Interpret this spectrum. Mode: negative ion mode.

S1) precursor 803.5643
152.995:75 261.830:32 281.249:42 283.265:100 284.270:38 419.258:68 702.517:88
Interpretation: Probably PS 37:1, C43H82NO10P, as [M-H]-. What was isolated is the M+1 isotope of that ion. Estimated probability 0.78. tR 9.6 min. CE 25.

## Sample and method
Sample origin: Homo sapiens
MS platform: Thermo Q Exactive Orbitrap
This injection: a blank or control run
This injection: medium: DMEM with 10% fetal bovine serum; strain: RCC4; material: renal cancer cells; method: negative ion mode; genotype: control shRNA (shNC); extract: methanol-chloroform lipid extraction
Dataset: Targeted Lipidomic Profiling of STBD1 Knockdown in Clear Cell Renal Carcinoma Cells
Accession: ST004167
